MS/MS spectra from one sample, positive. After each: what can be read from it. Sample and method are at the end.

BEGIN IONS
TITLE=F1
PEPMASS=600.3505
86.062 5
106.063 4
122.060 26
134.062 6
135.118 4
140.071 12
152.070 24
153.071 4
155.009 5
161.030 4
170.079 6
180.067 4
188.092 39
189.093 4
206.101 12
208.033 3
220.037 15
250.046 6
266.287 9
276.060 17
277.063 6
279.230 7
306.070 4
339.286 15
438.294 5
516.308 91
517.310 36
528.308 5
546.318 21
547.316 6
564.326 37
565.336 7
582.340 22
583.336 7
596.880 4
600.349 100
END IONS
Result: Neutral losses: H2O to 582.340, 2 H2O to 564.326, 3 H2O to 546.318. Formula candidates: C34H50NO8+ (87% of fragment height); C29H55NNaO8S+ (93% of fragment height). Top candidate: [M+H]+ of C34H49NO8. Assuming C34H50NO8+: main product ions: 582.340 C34H48NO7+, 564.326 C34H46NO6+, 546.318 C34H44NO5+, 528.308 C34H42NO4+, 516.308 C33H42NO4+, 339.286 C21H39O3+, 279.230 C18H31O2+, 206.101 C8H16NO5+, 188.092 C8H14NO4+, 170.079 C8H12NO3+, 152.070 C8H10NO2+, 140.071 C7H10NO2+, 122.060 C7H8NO+. Elutes at 7.6 min.

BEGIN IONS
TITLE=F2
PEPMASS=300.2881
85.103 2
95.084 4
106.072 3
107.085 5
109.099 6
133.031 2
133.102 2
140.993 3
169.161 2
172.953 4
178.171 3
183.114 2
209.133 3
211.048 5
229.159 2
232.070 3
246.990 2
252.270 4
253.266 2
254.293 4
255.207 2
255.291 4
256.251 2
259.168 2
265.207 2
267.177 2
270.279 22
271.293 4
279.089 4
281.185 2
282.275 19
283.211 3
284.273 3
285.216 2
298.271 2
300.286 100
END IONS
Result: The ion is C18H38NO2+. Elutes at 7.6 min.

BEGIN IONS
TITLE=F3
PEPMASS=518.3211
86.097 6 C5H12N+
104.107 27 C5H14NO+
146.982 6 C2H5NaO4P+
184.072 7
313.272 7 C19H37O3+
459.247 57 C21H41NaO7P+ (loss of C3H9N)
460.251 11
515.317 9
515.818 5
516.316 3
518.320 100 C24H50NNaO7P+ precursor
END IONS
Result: A weak lead: LPC 16:0, C24H50NO7P, [M+Na]+. Elutes at 7.6 min.

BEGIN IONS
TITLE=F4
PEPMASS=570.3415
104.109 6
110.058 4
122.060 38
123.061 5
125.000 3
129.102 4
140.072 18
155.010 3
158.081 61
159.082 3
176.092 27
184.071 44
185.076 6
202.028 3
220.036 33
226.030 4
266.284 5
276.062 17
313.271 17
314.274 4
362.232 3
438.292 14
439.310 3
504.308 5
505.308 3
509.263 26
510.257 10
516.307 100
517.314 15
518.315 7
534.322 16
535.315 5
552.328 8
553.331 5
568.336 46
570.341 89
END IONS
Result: Neutral losses: 2 H2O to 534.322, 3 H2O to 516.307. Elutes at 7.7 min.

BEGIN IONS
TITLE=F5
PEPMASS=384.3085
81.070 6 C6H9+
85.027 10 C4H5O2+
86.098 4
94.064 4 C6H8N+
97.104 5
102.056 8
117.070 4 C9H9+
119.086 5 C9H11+
121.098 5
129.054 6 C6H9O3+
130.079 5
135.100 3 C6H15O3+
143.091 5
167.091 4
167.140 3
179.144 4
207.222 6
233.782 5
251.233 5
257.120 4
261.156 4
262.244 19
263.253 7
280.264 14 C18H34NO+ (loss of C4H8O3)
281.270 4
316.664 3
322.275 15 C20H36NO2+ (loss of C2H6O2)
323.266 3
338.160 3
340.238 5
340.280 45 C20H38NO3+ (loss of C2H4O)
341.213 5
341.289 6
353.278 5
382.290 4
384.307 100 C22H42NO4+ precursor
END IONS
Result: Best ion formula, uncertain: C22H42NO4+. Elutes at 7.7 min.

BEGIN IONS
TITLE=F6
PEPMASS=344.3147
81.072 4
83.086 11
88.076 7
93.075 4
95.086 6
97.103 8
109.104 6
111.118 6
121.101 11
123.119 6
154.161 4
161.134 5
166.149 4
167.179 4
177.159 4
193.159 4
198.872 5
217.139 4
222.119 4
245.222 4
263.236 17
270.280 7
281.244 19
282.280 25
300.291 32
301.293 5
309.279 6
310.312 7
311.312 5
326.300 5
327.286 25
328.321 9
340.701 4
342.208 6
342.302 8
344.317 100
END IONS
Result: The ion is C20H42NO3+. Elutes at 7.7 min.

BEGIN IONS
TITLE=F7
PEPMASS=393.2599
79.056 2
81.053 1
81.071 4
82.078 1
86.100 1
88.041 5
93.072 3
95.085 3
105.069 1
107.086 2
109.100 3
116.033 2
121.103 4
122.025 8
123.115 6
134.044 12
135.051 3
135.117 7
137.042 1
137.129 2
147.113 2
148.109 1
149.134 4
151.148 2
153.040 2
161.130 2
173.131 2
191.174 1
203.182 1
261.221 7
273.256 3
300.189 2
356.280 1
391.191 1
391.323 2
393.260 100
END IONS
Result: Low-mass fragments fit 151.148 C11H19+, 135.117 C10H15+, 116.033 C4H6NO3+, 107.086 C8H11+, 95.085 C7H11+. Elutes at 7.7 min.

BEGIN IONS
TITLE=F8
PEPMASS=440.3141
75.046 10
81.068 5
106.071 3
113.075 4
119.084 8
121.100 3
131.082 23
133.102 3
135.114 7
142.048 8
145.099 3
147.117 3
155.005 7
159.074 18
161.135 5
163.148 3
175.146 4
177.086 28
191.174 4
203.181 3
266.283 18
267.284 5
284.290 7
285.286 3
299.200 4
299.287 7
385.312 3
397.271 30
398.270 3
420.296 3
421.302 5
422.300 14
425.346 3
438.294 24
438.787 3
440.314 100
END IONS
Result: Best ion formula, uncertain: C28H42NO3+. Elutes at 7.8 min.

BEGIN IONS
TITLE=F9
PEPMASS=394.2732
81.071 82
88.041 22
93.071 12 C7H9+
95.088 70
97.101 19 C7H13+
107.084 21 C8H11+
109.101 58 C8H13+
116.034 13
119.086 14 C9H11+
121.101 66 C9H13+
122.027 100 C3H8NO2S+
123.116 42 C9H15+
134.044 87
135.116 35 C10H15+
136.118 14
137.045 14
137.130 70
147.117 10 C11H15+
149.131 62 C11H17+
161.130 15
163.148 32 C12H19+
175.147 23 C13H19+
177.162 29 C13H21+
191.179 20 C14H23+
203.179 24 C15H23+ (loss of C8H17NO2S)
205.193 29 C15H25+ (loss of C8H15NO2S)
217.193 19 C16H25+ (loss of C7H15NO2S)
218.193 15 C12H28NS+ (loss of C11H12O2)
243.213 9 C15H31S+ (loss of C8H9NO2)
261.220 14 C18H29O+ (loss of C5H11NOS)
273.256 46 C20H33+ (loss of C3H7NO2S)
274.261 27
286.175 9
351.159 9
382.792 17
392.316 14
END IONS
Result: Ion C23H40NO2S+, likely [M+H]+ of C23H39NO2S; structure open. This scan alone may not settle the call. Elutes at 7.8 min.
Ranked candidates for C23H39NO2S [M+H]+: 0.08 S-geranylgeranyl-cysteine, CC(C)=CCCC(C)=CCCC(C)=CCCC(C)=CCSCC(N)C(=O)O; 0.04 CC(C)=CCCC(C)=CCCC(C)=CCCC(C)=CCNC(CS)C(=O)O; 0.88 not listed

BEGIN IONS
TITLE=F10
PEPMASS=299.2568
81.071 19 C6H9+
83.087 73
95.086 42 C7H11+
97.101 70 C7H13+
109.101 18 C8H13+ (loss of C10H22O3)
111.116 55 C8H15+ (loss of C10H20O3)
115.076 10 C6H11O2+ (loss of C12H24O)
119.087 11
121.101 16 C9H13+ (loss of C9H22O3)
123.118 22
125.131 16 C9H17+ (loss of C9H18O3)
135.115 19 C10H15+ (loss of C8H20O3)
137.133 12
147.118 11
149.132 18 C11H17+ (loss of C7H18O3)
151.110 13 C10H15O+ (loss of C8H20O2)
153.126 11 C10H17O+ (loss of C8H18O2)
157.121 12 C9H17O2+ (loss of C9H18O)
161.129 23
163.149 24
165.129 12
165.163 11 C12H21+ (loss of C6H14O3)
167.140 11
175.147 13
179.143 13
181.156 11
189.162 12
193.156 11
245.226 42 C18H29+ (loss of 3 H2O)
246.228 14
263.236 96 C18H31O+ (loss of 2 H2O)
264.242 23
280.300 26
281.244 100 C18H33O2+ (loss of H2O)
282.251 27
299.259 18 C18H35O3+ precursor
END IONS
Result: The ion is C18H35O3+. Elutes at 7.8 min.

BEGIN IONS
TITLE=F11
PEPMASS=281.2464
81.071 9
83.087 20
93.071 5 C7H9+ (loss of C11H24O2)
95.086 18 C7H11+ (loss of C11H22O2)
97.102 22 C7H13+ (loss of C11H20O2)
107.086 6 C8H11+ (loss of C10H22O2)
109.101 13 C8H13+ (loss of C10H20O2)
111.080 6 C7H11O+ (loss of C11H22O)
111.117 20 C8H15+ (loss of C10H18O2)
118.920 5
121.100 8 C9H13+ (loss of C9H20O2)
123.116 7 C9H15+ (loss of C9H18O2)
125.132 10 C9H17+ (loss of C9H16O2)
127.074 4 C7H11O2+ (loss of C11H22)
133.103 7
135.116 10 C10H15+ (loss of C8H18O2)
136.930 7
137.094 5
147.117 6 C11H15+ (loss of C7H18O2)
149.134 7
151.111 5 C10H15O+ (loss of C8H18O)
154.942 7
155.107 6 C9H15O2+ (loss of C9H18)
161.131 15
165.126 12 C11H17O+ (loss of C7H16O)
172.952 8
175.145 7
179.143 9 C12H19O+ (loss of C6H14O)
181.158 6 C12H21O+ (loss of C6H12O)
193.161 5
207.170 7
228.978 5
245.225 32 C18H29+ (loss of 2 H2O)
263.236 34 C18H31O+ (loss of H2O)
264.238 14
281.246 100 C18H33O2+ precursor
END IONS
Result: Ion C18H33O2+, likely [M+H]+ of C18H32O2; structure open. Class: Fatty Acyls. Elutes at 7.8 min.

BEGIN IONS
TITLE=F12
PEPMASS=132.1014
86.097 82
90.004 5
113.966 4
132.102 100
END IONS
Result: Best ion formula, uncertain: C6H14NO2+. This scan alone may not settle the call. Elutes at 7.8 min.

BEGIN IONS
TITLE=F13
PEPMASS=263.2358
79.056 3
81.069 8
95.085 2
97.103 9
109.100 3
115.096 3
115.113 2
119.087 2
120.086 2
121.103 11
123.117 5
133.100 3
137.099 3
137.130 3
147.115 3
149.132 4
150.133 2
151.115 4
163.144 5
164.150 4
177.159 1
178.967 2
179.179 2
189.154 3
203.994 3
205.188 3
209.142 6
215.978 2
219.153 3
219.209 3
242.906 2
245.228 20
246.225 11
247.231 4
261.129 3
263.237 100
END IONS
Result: The ion is C18H31O+. Elutes at 7.8 min.

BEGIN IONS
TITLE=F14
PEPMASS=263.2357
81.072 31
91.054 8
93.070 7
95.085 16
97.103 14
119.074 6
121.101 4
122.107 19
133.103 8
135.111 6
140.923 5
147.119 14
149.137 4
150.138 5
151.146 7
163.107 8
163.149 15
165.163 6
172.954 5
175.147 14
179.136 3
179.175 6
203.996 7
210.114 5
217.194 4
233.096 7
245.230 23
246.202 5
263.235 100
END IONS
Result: The ion is C18H31O+. Elutes at 7.8 min.

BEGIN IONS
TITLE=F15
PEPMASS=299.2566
81.070 31 C6H9+
83.087 64
91.054 9 C7H7+
93.071 17 C7H9+
95.087 34
97.101 83 C7H13+
107.085 14 C8H11+ (loss of C10H24O3)
109.102 29 C8H13+ (loss of C10H22O3)
111.118 34
119.086 12 C9H11+ (loss of C9H24O3)
121.102 38 C9H13+ (loss of C9H22O3)
123.115 17 C9H15+ (loss of C9H20O3)
125.133 13 C9H17+ (loss of C9H18O3)
133.100 22 C10H13+ (loss of C8H22O3)
135.118 15
137.095 16 C9H13O+ (loss of C9H22O2)
137.133 17 C10H17+ (loss of C8H18O3)
139.111 10 C9H15O+ (loss of C9H20O2)
139.145 11
147.117 16 C11H15+ (loss of C7H20O3)
149.130 22
161.132 16 C12H17+ (loss of C6H18O3)
163.147 15 C12H19+ (loss of C6H16O3)
167.142 12 C11H19O+ (loss of C7H16O2)
169.122 11 C10H17O2+ (loss of C8H18O)
175.150 17
179.143 25
181.155 16
189.163 18
245.224 51 C18H29+ (loss of 3 H2O)
246.230 14
263.235 81 C18H31O+ (loss of 2 H2O)
264.235 17
281.245 100 C18H33O2+ (loss of H2O)
282.250 23
299.256 15 C18H35O3+ precursor
END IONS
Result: The ion is C18H35O3+. Elutes at 7.8 min.

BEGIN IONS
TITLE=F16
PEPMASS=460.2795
84.081 3 C5H10N+
120.967 2 C2H2O4P+
131.082 2
136.928 3
145.999 2 C4H5NO3P+
151.075 3 C9H11O2+
154.938 2
158.045 2
176.992 15 C3H7NaO5P+
190.973 2
191.072 2
194.998 4
205.159 2 C14H21O+
266.277 2
326.285 2
337.195 2
337.290 3
339.300 2
360.254 2
367.311 2
374.762 2
399.221 10
400.233 4
417.179 3
417.234 47 C19H39NaO6P+ (loss of C2H5N)
418.238 2
419.255 2
436.247 2
451.208 4
457.275 3
457.339 7
457.382 2
457.430 2
457.783 3
458.320 3
460.277 100 C21H44NNaO6P+ precursor
END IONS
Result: A weak lead: LPE O-16:1, C21H44NO6P, [M+Na]+. Elutes at 7.9 min.

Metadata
Source: Mus musculus
Acquired on: maXis
Preparation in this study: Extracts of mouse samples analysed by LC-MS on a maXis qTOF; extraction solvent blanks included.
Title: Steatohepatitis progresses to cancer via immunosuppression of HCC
